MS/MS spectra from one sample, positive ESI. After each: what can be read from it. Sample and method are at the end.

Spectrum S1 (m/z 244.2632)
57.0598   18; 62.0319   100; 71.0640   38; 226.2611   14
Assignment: Best ion formula, uncertain: C15H34NO+. Much of the strong signal is not assigned to this ion. tR 5.8 min.

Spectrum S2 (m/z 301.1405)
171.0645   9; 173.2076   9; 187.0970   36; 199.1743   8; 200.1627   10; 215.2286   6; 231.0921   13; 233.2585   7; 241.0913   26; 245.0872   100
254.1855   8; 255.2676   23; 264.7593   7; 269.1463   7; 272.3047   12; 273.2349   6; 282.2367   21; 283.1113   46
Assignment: Best ion formula, uncertain: C16H22NaO4+. A better scan would help confirm this. tR 5.8 min.

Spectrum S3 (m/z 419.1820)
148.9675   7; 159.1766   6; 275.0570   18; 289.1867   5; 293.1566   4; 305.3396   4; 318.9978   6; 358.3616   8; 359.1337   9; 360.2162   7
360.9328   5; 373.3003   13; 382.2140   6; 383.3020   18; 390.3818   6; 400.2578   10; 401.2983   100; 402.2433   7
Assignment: Ion formula C24H28NaO5+; adduct and structure open. Another ion of the same compound would help confirm this. Much of the strong signal is not assigned to this ion. tR 6.0 min.

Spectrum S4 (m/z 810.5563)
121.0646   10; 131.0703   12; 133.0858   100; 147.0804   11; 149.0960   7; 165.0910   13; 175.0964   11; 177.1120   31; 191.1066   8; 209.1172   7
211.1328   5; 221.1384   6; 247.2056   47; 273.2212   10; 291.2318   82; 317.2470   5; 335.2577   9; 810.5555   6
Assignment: [M+NH4]+ of C41H76O14; a weak lead is CCCCCCCCCc1ccc(OCCOCCOCCOCCOCCOCCOCCOCCOCCOCCOCCOCCOCCO)cc1 or something close to it. Class: Phenol ethers. tR 6.1 min.
Chance of each structure for C41H76O14 [M+NH4]+: 0.38 CCCCCCCCCc1ccc(OCCOCCOCCOCCOCCOCCOCCOCCOCCOCCOCCOCCOCCO)cc1; 0.06 CCC(C)CCC(CC)c1ccc(OCCOCCOCCOCCOCCOCCOCCOCCOCCOCCOCCOCCOCCO)cc1; 0.05 CCCCCCC(C)(C)c1ccc(OCCOCCOCCOCCOCCOCCOCCOCCOCCOCCOCCOCCOCCO)cc1; 0.04 CCCCCC(C)(CC)c1ccc(OCCOCCOCCOCCOCCOCCOCCOCCOCCOCCOCCOCCOCCO)cc1; 0.47 not listed
Fragment ions: 810.5555 C41H80NO14+ precursor; 335.2577 C21H35O3+; 317.2470 C21H33O2+; 291.2318 C19H31O2+; 273.2212 C19H29O+; 247.2056 C17H27O+; 221.1384 C10H21O5+; 211.1328 C12H19O3+; 209.1172 C12H17O3+; 191.1066 C12H15O2+; 177.1120 C8H17O4+; 175.0964 C8H15O4+; 165.0910 C10H13O2+; 149.0960 C10H13O+; 147.0804 C10H11O+; 133.0858 C6H13O3+; 131.0703 C6H11O3+; 121.0646 C8H9O+

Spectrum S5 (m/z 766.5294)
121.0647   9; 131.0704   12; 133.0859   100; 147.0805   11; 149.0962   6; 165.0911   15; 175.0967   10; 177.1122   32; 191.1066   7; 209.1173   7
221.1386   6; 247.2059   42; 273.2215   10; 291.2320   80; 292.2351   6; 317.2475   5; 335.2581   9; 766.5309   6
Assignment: [M+NH4]+ of C39H72O13; a weak lead is CCCCCCCCCc1ccc(OCCOCCOCCOCCOCCOCCOCCOCCOCCOCCOCCOCCO)cc1 or something close to it. Class: Phenol ethers. tR 6.1 min.
Chance of each structure for C39H72O13 [M+NH4]+: 0.36 CCCCCCCCCc1ccc(OCCOCCOCCOCCOCCOCCOCCOCCOCCOCCOCCOCCO)cc1; 0.04 CCC(C)CCC(CC)c1ccc(OCCOCCOCCOCCOCCOCCOCCOCCOCCOCCOCCOCCO)cc1; 0.03 CCCCCCC(C)(C)c1ccc(OCCOCCOCCOCCOCCOCCOCCOCCOCCOCCOCCOCCO)cc1; 0.57 not listed
Fragment ions: 766.5309 C39H76NO13+ precursor; 335.2581 C21H35O3+; 317.2475 C21H33O2+; 291.2320 C19H31O2+; 273.2215 C19H29O+; 247.2059 C17H27O+; 221.1386 C10H21O5+; 209.1173 C12H17O3+; 191.1066 C12H15O2+; 177.1122 C8H17O4+; 175.0967 C8H15O4+; 165.0911 C10H13O2+; 149.0962 C10H13O+; 147.0805 C10H11O+; 133.0859 C6H13O3+; 131.0704 C6H11O3+; 121.0647 C8H9O+

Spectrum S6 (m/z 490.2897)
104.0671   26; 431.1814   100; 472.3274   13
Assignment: Best ion formula, uncertain: C22H46NNaO7P+. A better scan would help confirm this. Much of the strong signal is not assigned to this ion. tR 6.2 min.

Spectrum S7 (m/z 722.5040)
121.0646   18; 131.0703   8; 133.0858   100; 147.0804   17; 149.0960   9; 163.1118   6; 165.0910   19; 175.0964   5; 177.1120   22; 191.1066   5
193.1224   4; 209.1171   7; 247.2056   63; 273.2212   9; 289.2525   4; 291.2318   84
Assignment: [M+NH4]+ of C37H68O12; a weak lead is CCCCCCCCCc1ccc(OCCOCCOCCOCCOCCOCCOCCOCCOCCOCCOCCO)cc1 or something close to it. Class: Phenol ethers. tR 6.3 min.
Chance of each structure for C37H68O12 [M+NH4]+: 0.39 CCCCCCCCCc1ccc(OCCOCCOCCOCCOCCOCCOCCOCCOCCOCCOCCO)cc1; 0.05 CCCCCCC(C)(C)c1ccc(OCCOCCOCCOCCOCCOCCOCCOCCOCCOCCOCCO)cc1; 0.05 CCC(C)CCC(CC)c1ccc(OCCOCCOCCOCCOCCOCCOCCOCCOCCOCCOCCO)cc1; 0.04 CCCCCC(C)(CC)c1ccc(OCCOCCOCCOCCOCCOCCOCCOCCOCCOCCOCCO)cc1; 0.47 not listed
Fragment ions: 291.2318 C19H31O2+; 289.2525 C20H33O+; 273.2212 C19H29O+; 247.2056 C17H27O+; 209.1171 C12H17O3+; 193.1224 C12H17O2+; 191.1066 C12H15O2+; 177.1120 C8H17O4+; 175.0964 C8H15O4+; 165.0910 C10H13O2+; 163.1118 C11H15O+; 149.0960 C10H13O+; 147.0804 C10H11O+; 133.0858 C6H13O3+; 131.0703 C6H11O3+; 121.0646 C8H9O+

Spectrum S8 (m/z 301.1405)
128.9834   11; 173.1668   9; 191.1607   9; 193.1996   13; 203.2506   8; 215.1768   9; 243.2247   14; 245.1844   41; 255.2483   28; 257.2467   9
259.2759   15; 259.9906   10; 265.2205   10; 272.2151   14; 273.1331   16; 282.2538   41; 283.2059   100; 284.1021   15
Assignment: Best ion formula, uncertain: C16H22NaO4+. Another ion of the same compound would help confirm this. tR 6.3 min.

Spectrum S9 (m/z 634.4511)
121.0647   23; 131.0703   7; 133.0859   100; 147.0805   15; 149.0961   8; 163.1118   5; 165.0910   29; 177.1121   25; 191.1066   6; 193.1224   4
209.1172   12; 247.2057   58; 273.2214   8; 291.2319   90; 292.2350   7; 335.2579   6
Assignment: [M+NH4]+ of C33H60O10; best candidate, uncertain: Nonoxynol-9, CCCCCCCCCc1ccc(OCCOCCOCCOCCOCCOCCOCCOCCOCCO)cc1. tR 6.3 min.
Chance of each structure for C33H60O10 [M+NH4]+: 0.53 Nonoxynol-9, CCCCCCCCCc1ccc(OCCOCCOCCOCCOCCOCCOCCOCCOCCO)cc1; 0.07 CCC(C)CCC(CC)c1ccc(OCCOCCOCCOCCOCCOCCOCCOCCOCCO)cc1; 0.06 CCC(C)CC(C)(CC)c1ccc(OCCOCCOCCOCCOCCOCCOCCOCCOCCO)cc1; 0.05 CCCCCCC(C)(C)c1ccc(OCCOCCOCCOCCOCCOCCOCCOCCOCCO)cc1; 0.29 not listed
Fragment ions: 335.2579 C21H35O3+; 291.2319 C19H31O2+; 273.2214 C19H29O+; 247.2057 C17H27O+; 209.1172 C12H17O3+; 193.1224 C12H17O2+; 191.1066 C12H15O2+; 177.1121 C8H17O4+; 165.0910 C10H13O2+; 163.1118 C11H15O+; 149.0961 C10H13O+; 147.0805 C10H11O+; 133.0859 C6H13O3+; 131.0703 C6H11O3+; 121.0647 C8H9O+

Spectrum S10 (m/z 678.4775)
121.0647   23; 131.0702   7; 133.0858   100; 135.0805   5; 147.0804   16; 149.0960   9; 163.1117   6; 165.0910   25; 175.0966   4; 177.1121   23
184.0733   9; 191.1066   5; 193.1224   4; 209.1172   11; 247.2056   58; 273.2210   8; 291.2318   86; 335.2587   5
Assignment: [M+NH4]+ of C35H64O11; a weak lead is CCCCCCCCCc1ccc(OCCOCCOCCOCCOCCOCCOCCOCCOCCOCCO)cc1 or something close to it. Class: Phenol ethers. tR 6.5 min.
Chance of each structure for C35H64O11 [M+NH4]+: 0.34 CCCCCCCCCc1ccc(OCCOCCOCCOCCOCCOCCOCCOCCOCCOCCO)cc1; 0.06 CC(C)CC(C)CC(C)c1ccc(OCCOCCOCCOCCOCCOCCOCCOCCOCCOCCO)cc1; 0.06 CCC(C)CCC(CC)c1ccc(OCCOCCOCCOCCOCCOCCOCCOCCOCCOCCO)cc1; 0.04 CCCCCCC(C)(C)c1ccc(OCCOCCOCCOCCOCCOCCOCCOCCOCCOCCO)cc1; 0.03 CC(C)CCCCCCc1ccc(OCCOCCOCCOCCOCCOCCOCCOCCOCCOCCO)cc1; 0.47 not listed
Fragment ions: 335.2587 C21H35O3+; 291.2318 C19H31O2+; 273.2210 C19H29O+; 247.2056 C17H27O+; 209.1172 C12H17O3+; 193.1224 C12H17O2+; 191.1066 C12H15O2+; 177.1121 C8H17O4+; 175.0966 C8H15O4+; 165.0910 C10H13O2+; 163.1117 C11H15O+; 149.0960 C10H13O+; 147.0804 C10H11O+; 135.0805 C9H11O+; 133.0858 C6H13O3+; 131.0702 C6H11O3+; 121.0647 C8H9O+

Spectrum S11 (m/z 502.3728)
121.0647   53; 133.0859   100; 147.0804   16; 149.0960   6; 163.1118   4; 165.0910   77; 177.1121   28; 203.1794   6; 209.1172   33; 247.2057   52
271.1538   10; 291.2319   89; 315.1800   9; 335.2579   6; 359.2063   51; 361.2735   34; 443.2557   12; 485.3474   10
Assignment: [M+NH4]+ of C27H48O7; a weak lead is CCCCCCCCCc1ccc(OCCOCCOCCOCCOCCOCCO)cc1 or something close to it. Class: Benzene and substituted derivatives. tR 6.6 min.
Chance of each structure for C27H48O7 [M+NH4]+: 0.37 CCCCCCCCCc1ccc(OCCOCCOCCOCCOCCOCCO)cc1; 0.29 CCCCCCC(C)(C)c1ccc(OCCOCCOCCOCCOCCOCCO)cc1; 0.04 CCC(C)CCC(CC)c1ccc(OCCOCCOCCOCCOCCOCCO)cc1; 0.30 not listed
Fragment ions: 485.3474 C27H49O7+ (loss of NH3); 359.2063 C18H31O7+; 315.1800 C16H27O6+; 271.1538 C14H23O5+; 247.2057 C17H27O+; 209.1172 C12H17O3+; 203.1794 C15H23+; 165.0910 C10H13O2+; 163.1118 C11H15O+; 149.0960 C10H13O+; 147.0804 C10H11O+; 121.0647 C8H9O+

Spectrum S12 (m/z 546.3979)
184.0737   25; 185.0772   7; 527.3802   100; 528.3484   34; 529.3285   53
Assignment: Ion formula C29H56NO8+; adduct and structure open. A better scan would help confirm this. tR 6.7 min.
Fragment ions: 527.3802 C29H53NO7+•; 184.0737 C9H12O4+•

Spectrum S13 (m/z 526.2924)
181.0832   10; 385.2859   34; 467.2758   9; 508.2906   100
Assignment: Ion formula C27H45NO7P+; adduct and structure open. A better scan would help confirm this. tR 6.7 min.

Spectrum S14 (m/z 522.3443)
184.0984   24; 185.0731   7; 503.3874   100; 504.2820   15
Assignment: Best ion formula, uncertain: C26H51NO7P+. What was isolated is the M+2 isotope of that ion. tR 6.7 min.

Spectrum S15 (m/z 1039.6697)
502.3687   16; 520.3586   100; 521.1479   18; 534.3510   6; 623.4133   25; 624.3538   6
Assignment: Best ion formula, uncertain: C52H101N2O14P2+. A better scan would help confirm this. Much of the strong signal is not assigned to this ion. tR 6.7 min.

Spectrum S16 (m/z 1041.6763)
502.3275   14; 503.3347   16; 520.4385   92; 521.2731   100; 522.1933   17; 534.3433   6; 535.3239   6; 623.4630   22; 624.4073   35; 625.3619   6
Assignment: Best ion formula, uncertain: C52H101N2O14P2+. What was isolated is the M+2 isotope of that ion. tR 6.8 min.

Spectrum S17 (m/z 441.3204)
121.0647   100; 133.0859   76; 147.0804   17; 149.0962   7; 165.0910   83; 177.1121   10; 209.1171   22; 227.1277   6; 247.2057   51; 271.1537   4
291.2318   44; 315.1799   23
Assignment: [M+H]+ of C25H44O6; a weak lead is CCCCCCCCCc1ccc(OCCOCCOCCOCCOCCO)cc1 or something close to it. Class: Phenol ethers. tR 6.9 min.
Chance of each structure for C25H44O6 [M+H]+: 0.21 CCCCCCCCCc1ccc(OCCOCCOCCOCCOCCO)cc1; 0.09 CCCCCCC(C)(C)c1ccc(OCCOCCOCCOCCOCCO)cc1; 0.04 CCC(C)CCC(CC)c1ccc(OCCOCCOCCOCCOCCO)cc1; 0.66 not listed
Fragment ions: 315.1799 C16H27O6+; 291.2318 C19H31O2+; 271.1537 C14H23O5+; 247.2057 C17H27O+; 227.1277 C12H19O4+; 209.1171 C12H17O3+; 165.0910 C10H13O2+; 149.0962 C10H13O+; 147.0804 C10H11O+; 121.0647 C8H9O+

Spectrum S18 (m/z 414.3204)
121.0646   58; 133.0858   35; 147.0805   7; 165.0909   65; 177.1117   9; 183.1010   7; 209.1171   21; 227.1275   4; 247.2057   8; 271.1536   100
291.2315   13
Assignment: Likely formula C23H40O5 ([M+NH4]+, ion C23H44NO5+). tR 6.9 min.
Chance of each structure for C23H40O5 [M+NH4]+: 0.30 CCCCCCC(C)(C)c1ccc(OCCOCCOCCOCCO)cc1; 0.70 not listed
Fragment ions: 271.1536 C14H23O5+; 227.1275 C12H19O4+; 209.1171 C12H17O3+; 183.1010 C10H15O3+; 165.0909 C10H13O2+; 147.0805 C10H11O+; 121.0646 C8H9O+

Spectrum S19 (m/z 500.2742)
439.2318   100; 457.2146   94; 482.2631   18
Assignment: Ion formula C23H44NNaO7P+; adduct and structure open. A better scan would help confirm this. Much of the strong signal is not assigned to this ion. tR 7.0 min.

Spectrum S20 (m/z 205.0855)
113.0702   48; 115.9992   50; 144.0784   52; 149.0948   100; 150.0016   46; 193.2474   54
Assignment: Ion formula C12H13O3+; adduct and structure open. A better scan would help confirm this. tR 7.1 min.

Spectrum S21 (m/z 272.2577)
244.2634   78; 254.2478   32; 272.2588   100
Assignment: Likely formula C16H33NO2 ([M+H]+, ion C16H34NO2+). tR 7.1 min.
Fragment ions: 272.2588 C16H34NO2+ precursor; 254.2478 C16H32NO+ (loss of H2O); 244.2634 C15H34NO+ (loss of CO)

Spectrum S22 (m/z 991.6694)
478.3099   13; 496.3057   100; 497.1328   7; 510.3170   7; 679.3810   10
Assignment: Best ion formula, uncertain: C48H101N2O14P2+. A better scan would help confirm this. tR 7.2 min.
Fragment ions: 496.3057 C30H42NO5+; 478.3099 C34H40NO+

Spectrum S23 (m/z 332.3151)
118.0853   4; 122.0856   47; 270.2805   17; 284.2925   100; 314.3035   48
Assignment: Best ion formula, uncertain: C19H42NO3+. A better scan would help confirm this. tR 7.2 min.

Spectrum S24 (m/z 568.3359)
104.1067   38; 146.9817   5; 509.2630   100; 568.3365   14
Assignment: Likely formula C28H52NO7P ([M+Na]+, ion C28H52NNaO7P+). Class: Glycerophospholipids. tR 7.2 min.
Fragment ions: 568.3365 C28H52NNaO7P+ precursor; 509.2630 C25H43NaO7P+ (loss of C3H9N); 146.9817 C2H5NaO4P+; 104.1067 C5H14NO+

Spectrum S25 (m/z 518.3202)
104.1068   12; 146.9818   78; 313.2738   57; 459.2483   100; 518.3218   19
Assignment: Tentatively the lipid LPC 16:0 (C24H50NO7P, [M+Na]+). tR 7.3 min.
Fragment ions: 518.3218 C24H50NNaO7P+ precursor; 459.2483 C21H41NaO7P+ (loss of C3H9N); 313.2738 C19H37O3+; 146.9818 C2H5NaO4P+; 104.1068 C5H14NO+

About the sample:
Sample origin: Homo sapiens
Sample: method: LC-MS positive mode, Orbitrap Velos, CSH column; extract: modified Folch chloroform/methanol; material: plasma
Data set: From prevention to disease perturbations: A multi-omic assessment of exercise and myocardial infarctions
